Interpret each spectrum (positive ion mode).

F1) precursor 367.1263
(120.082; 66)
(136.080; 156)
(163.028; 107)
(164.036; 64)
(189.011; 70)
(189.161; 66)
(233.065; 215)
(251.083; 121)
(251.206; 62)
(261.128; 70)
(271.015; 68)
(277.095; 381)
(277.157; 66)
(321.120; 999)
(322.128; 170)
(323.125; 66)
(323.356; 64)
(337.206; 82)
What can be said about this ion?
Best ion formula, uncertain: C20H19N2O5+. A better scan would help confirm this. It comes off at 127 s.

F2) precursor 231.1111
(83.955; 53)
(123.011; 55)
(128.061; 49)
(130.065; 65) C9H8N+
(143.070; 59)
(144.085; 118)
(157.091; 139)
(158.096; 999) C11H12N+ (C2H3NO2 lost)
(161.091; 63)
(172.077; 72)
(183.098; 61)
(188.061; 172)
(204.935; 82)
(209.058; 59)
(209.958; 76)
(214.057; 78)
(214.084; 88)
(231.111; 521) C13H15N2O2+ (precursor)
Which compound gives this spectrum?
Tentatively Tetrahydroharman-3-carboxylic acid, CC1NC(C(=O)O)Cc2c1[nH]c1ccccc21 (C13H14N2O2, [M+H]+). A better scan would help confirm this. Confidence 0.70. It comes off at 129 s.
Chance of each structure for C13H14N2O2 [M+H]+: Tetrahydroharman-3-carboxylic acid, CC1NC(C(=O)O)Cc2c1[nH]c1ccccc21: 70%; something else: 30%

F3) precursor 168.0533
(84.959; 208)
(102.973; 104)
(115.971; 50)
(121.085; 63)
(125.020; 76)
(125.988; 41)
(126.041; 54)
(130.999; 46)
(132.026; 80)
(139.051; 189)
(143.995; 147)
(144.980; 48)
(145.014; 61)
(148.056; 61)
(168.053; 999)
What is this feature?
Fragments with one fitting formula: 121.085 C5H13O3+. It comes off at 129 s.

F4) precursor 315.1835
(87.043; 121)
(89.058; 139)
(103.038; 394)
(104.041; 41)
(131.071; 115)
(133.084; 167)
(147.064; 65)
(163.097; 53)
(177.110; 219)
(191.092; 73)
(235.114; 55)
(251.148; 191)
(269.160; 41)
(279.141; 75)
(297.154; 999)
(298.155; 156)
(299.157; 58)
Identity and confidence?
Reads as magnesium adduct ion (MgC15H31O3S+). Confidence 0.50. It comes off at 129 s.

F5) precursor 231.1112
(99.041; 67)
(128.054; 87)
(130.064; 172)
(143.066; 81)
(144.081; 144) C10H10N+ (C3H5NO2 lost)
(146.056; 59)
(154.062; 105)
(157.091; 91)
(158.097; 999) C11H12N+ (C2H3NO2 lost)
(159.101; 111)
(168.081; 121) C12H10N+ (CH5NO2 lost)
(184.083; 65)
(188.070; 336) C11H10NO2+ (C2H5N lost)
(209.129; 79)
(214.082; 643)
(215.074; 59)
(225.027; 55)
(231.112; 718) C13H15N2O2+ (precursor)
What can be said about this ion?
Tentatively Tetrahydroharman-3-carboxylic acid, CC1NC(C(=O)O)Cc2c1[nH]c1ccccc21 (C13H14N2O2, [M+H]+). A better scan would help confirm this. Confidence 0.66. It comes off at 131 s.
Chance of each structure for C13H14N2O2 [M+H]+: Tetrahydroharman-3-carboxylic acid, CC1NC(C(=O)O)Cc2c1[nH]c1ccccc21: 66%; something else: 34%

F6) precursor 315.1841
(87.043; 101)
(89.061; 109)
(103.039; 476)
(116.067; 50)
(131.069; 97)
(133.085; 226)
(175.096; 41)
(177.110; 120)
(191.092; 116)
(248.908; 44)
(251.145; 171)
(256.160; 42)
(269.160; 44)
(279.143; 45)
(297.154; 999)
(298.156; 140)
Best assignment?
Reads as magnesium adduct ion (MgC15H31O3S+). Confidence 0.50. It comes off at 131 s.

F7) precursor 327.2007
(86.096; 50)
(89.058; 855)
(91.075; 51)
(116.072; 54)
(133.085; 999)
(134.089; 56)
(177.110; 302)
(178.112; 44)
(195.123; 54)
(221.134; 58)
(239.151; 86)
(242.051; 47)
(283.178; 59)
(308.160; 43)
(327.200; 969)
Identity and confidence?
Best ion formula, uncertain: C14H31O8+. A better scan would help confirm this. It comes off at 139 s.

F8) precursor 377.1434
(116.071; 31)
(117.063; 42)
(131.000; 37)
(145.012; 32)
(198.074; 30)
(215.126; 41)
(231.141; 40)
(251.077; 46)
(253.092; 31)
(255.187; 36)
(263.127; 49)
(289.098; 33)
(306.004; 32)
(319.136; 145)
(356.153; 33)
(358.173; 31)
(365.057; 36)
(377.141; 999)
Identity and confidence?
Best ion formula, uncertain: C14H26NaO10+. A better scan would help confirm this. It comes off at 143 s.

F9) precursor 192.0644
(128.050; 52) C9H6N+ (CH2O2 + H2O lost)
(132.044; 41) C8H6NO+ (*C1C(O)=Nc2ccccc21)
(146.059; 999) C9H8NO+ (CH2O2 lost)
(147.064; 48)
(174.054; 318) C10H8NO2+ (H2O lost)
(192.065; 194) C10H10NO3+ (precursor)
Annotation?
[M+H]+ of C10H9NO3, probably (2-oxo-2,3-dihydro-1H-indol-3-yl)acetic acid, O=C(O)CC1C(O)=Nc2ccccc21. Likely class: Indoles and derivatives. Confidence 0.78. It comes off at 145 s.
Chance of each structure for C10H9NO3 [M+H]+: (2-oxo-2,3-dihydro-1H-indol-3-yl)acetic acid, O=C(O)CC1C(O)=Nc2ccccc21: 78%; 4-hydroxy-1,2-dihydroquinoline-2-carboxylic acid, O=C(O)C1C=C(O)c2ccccc2N1: 3%; something else: 19%

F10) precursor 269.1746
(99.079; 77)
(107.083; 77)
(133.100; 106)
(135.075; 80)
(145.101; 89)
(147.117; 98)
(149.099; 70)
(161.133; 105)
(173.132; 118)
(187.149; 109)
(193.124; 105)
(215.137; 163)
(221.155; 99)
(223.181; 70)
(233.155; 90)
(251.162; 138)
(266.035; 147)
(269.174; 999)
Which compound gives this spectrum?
The ion is C15H25O4+. It comes off at 145 s.

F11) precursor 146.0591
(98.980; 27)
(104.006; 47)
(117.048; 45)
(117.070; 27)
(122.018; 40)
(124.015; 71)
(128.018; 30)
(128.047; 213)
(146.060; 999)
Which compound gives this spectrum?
Best ion formula, uncertain: C9H8NO+. A better scan would help confirm this. It comes off at 146 s.

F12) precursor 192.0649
(128.048; 203)
(146.059; 999) C9H8NO+ (CH2O2 lost)
(147.061; 60)
(174.052; 288)
(192.064; 126) C10H10NO3+ (precursor)
What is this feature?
Tentatively (2-oxo-2,3-dihydro-1H-indol-3-yl)acetic acid, O=C(O)CC1C(O)=Nc2ccccc21 (C10H9NO3, [M+H]+). A better scan would help confirm this. Confidence 0.55. It comes off at 147 s.
Chance of each structure for C10H9NO3 [M+H]+: (2-oxo-2,3-dihydro-1H-indol-3-yl)acetic acid, O=C(O)CC1C(O)=Nc2ccccc21: 55%; 5-hydroxyindole-3-acetic acid, O=C(O)Cc1c[nH]c2ccc(O)cc12: 4%; something else: 41%

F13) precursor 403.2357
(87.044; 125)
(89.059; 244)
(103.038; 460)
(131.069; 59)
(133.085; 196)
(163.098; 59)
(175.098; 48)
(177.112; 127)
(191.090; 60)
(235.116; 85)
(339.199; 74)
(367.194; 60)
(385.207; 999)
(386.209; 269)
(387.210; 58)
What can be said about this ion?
Reads as magnesium adduct ion (MgC14H36N4O6Na+). Confidence 0.73. It comes off at 151 s.

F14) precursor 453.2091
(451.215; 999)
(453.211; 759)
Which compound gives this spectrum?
The ion is C18H38KO10+. This ion alone may not settle the call. Much of the strong signal is not assigned to this ion. It comes off at 155 s.

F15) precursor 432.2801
(89.059; 257) C4H9O2+ (*CCOCCO)
(133.085; 285) C6H13O3+ (*CCOCCOCCO)
(177.111; 150) C8H17O4+ (*CCOCCOCCOCCO)
(221.137; 60) C10H21O5+ (*CCOCCOCCOCCOCCO)
(415.253; 999) C18H39O10+ (NH3 lost)
(416.257; 185)
(432.280; 371) C18H42NO10+ (precursor)
Which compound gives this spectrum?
[M+NH4]+ of C18H38O10, probably Nonaethylene glycol, OCCOCCOCCOCCOCCOCCOCCOCCOCCO. Likely class: Organooxygen compounds. Confidence 0.87. It comes off at 156 s.
Chance of each structure for C18H38O10 [M+NH4]+: Nonaethylene glycol, OCCOCCOCCOCCOCCOCCOCCOCCOCCO: 87%; something else: 13%

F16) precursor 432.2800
(89.059; 204) C4H9O2+ (*CCOCCO)
(133.085; 272) C6H13O3+ (*CCOCCOCCO)
(177.111; 149) C8H17O4+ (*CCOCCOCCOCCO)
(221.138; 52) C10H21O5+ (*CCOCCOCCOCCOCCO)
(415.253; 999) C18H39O10+ (NH3 lost)
(416.256; 171)
(432.280; 388) C18H42NO10+ (precursor)
What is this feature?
[M+NH4]+ of C18H38O10, probably Nonaethylene glycol, OCCOCCOCCOCCOCCOCCOCCOCCOCCO. Likely class: Organooxygen compounds. Confidence 0.87. It comes off at 156 s.
Chance of each structure for C18H38O10 [M+NH4]+: Nonaethylene glycol, OCCOCCOCCOCCOCCOCCOCCOCCOCCO: 87%; something else: 13%

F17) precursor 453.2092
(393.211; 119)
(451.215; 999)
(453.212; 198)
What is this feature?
The ion is C18H38KO10+. This ion alone may not settle the call. Much of the strong signal is not assigned to this ion. It comes off at 157 s.

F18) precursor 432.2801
(89.059; 243) C4H9O2+ (*CCOCCO)
(133.085; 290) C6H13O3+ (*CCOCCOCCO)
(177.111; 162) C8H17O4+ (*CCOCCOCCOCCO)
(221.136; 56) C10H21O5+ (*CCOCCOCCOCCOCCO)
(415.254; 999) C18H39O10+ (NH3 lost)
(416.256; 178)
(417.259; 47)
(432.280; 359) C18H42NO10+ (precursor)
Best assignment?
[M+NH4]+ of C18H38O10, probably Nonaethylene glycol, OCCOCCOCCOCCOCCOCCOCCOCCOCCO. Likely class: Organooxygen compounds. Confidence 0.87. It comes off at 157 s.
Chance of each structure for C18H38O10 [M+NH4]+: Nonaethylene glycol, OCCOCCOCCOCCOCCOCCOCCOCCOCCO: 87%; something else: 13%

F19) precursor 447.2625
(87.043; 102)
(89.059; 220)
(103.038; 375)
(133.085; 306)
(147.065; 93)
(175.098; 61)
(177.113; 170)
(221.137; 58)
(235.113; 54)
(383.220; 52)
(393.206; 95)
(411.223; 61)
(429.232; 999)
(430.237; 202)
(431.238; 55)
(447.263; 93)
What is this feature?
Fragments with one fitting formula: 103.038 C4H7O3+, 89.059 C4H9O2+, 87.043 C4H7O2+. Possible markers: 89.059 (polyethylene glycol unit). It comes off at 158 s.

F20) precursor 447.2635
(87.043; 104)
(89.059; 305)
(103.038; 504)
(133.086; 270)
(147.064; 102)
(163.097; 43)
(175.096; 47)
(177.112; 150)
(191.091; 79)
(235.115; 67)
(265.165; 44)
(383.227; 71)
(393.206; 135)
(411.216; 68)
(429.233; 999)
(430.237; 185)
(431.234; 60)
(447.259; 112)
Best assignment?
Fragments with one fitting formula: 133.086 C6H13O3+, 103.038 C4H7O3+, 89.059 C4H9O2+, 87.043 C4H7O2+. Possible markers: 133.086 (polyethylene glycol unit), 89.059 (polyethylene glycol unit). It comes off at 158 s.

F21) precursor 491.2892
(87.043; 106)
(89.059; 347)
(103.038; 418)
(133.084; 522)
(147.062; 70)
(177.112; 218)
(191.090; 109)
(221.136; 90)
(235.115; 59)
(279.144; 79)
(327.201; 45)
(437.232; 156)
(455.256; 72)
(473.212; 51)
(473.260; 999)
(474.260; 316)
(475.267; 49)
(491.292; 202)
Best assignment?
Best ion formula, uncertain: C28H44O5P+. The call may need more than this one scan. It comes off at 163 s.

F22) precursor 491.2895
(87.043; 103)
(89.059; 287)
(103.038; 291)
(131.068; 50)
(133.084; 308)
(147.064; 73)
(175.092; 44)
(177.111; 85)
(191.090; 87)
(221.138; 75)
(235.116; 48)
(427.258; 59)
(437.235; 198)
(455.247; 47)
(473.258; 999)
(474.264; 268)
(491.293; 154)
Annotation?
Best ion formula, uncertain: C28H44O5P+. The call may need more than this one scan. It comes off at 164 s.

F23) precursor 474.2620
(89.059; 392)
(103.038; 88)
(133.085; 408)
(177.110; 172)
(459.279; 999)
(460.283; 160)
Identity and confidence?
Fragments with one fitting formula: 103.038 C4H7O3+, 89.059 C4H9O2+. Possible markers: 89.059 (polyethylene glycol unit). It comes off at 164 s.

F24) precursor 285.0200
(92.048; 200)
(108.044; 141) C6H6NO+
(110.057; 69)
(135.110; 46)
(142.098; 50)
(156.010; 999)
(157.009; 69)
(158.007; 97)
(181.074; 47)
(218.965; 40)
(219.119; 55)
(265.082; 68)
(285.019; 457) C10H10ClN4O2S+ (precursor)
Which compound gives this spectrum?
Likely Sulfachloropyridazine, Nc1ccc(S(=O)(=O)Nc2ccc(Cl)nn2)cc1 or a close isomer (C10H9ClN4O2S, [M+H]+). Likely class: Benzene and substituted derivatives. A better scan would help confirm this. Confidence 0.81. It comes off at 165 s.
Chance of each structure for C10H9ClN4O2S [M+H]+: Sulfaclozine, Nc1ccc(S(=O)(=O)Nc2cncc(Cl)n2)cc1: 30%; Sulfachloropyridazine, Nc1ccc(S(=O)(=O)Nc2ccc(Cl)nn2)cc1: 23%; sulfachlorpyrazine, Nc1ccc(S(=O)(=O)Nc2cnc(Cl)cn2)cc1: 3%; something else: 44%

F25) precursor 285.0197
(92.048; 195)
(108.045; 172) C6H6NO+
(120.056; 46) C6H6N3+
(130.013; 56)
(156.009; 999) C4H4N4OS+•
(157.014; 80)
(285.018; 362) C10H10ClN4O2S+ (precursor)
Identity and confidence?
Likely Sulfachloropyridazine, Nc1ccc(S(=O)(=O)Nc2ccc(Cl)nn2)cc1 or a close isomer (C10H9ClN4O2S, [M+H]+). Likely class: Benzene and substituted derivatives. A better scan would help confirm this. Confidence 0.81. It comes off at 166 s.
Chance of each structure for C10H9ClN4O2S [M+H]+: Sulfaclozine, Nc1ccc(S(=O)(=O)Nc2cncc(Cl)n2)cc1: 30%; Sulfachloropyridazine, Nc1ccc(S(=O)(=O)Nc2ccc(Cl)nn2)cc1: 23%; sulfachlorpyrazine, Nc1ccc(S(=O)(=O)Nc2cnc(Cl)cn2)cc1: 3%; something else: 44%

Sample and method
Sample origin: Homo sapiens
Acquired on: maXis
Study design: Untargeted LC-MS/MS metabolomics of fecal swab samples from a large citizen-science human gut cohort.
Material: feces
Extract: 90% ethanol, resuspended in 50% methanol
Clinical group: healthy
Study: AmericanGut3K dataset
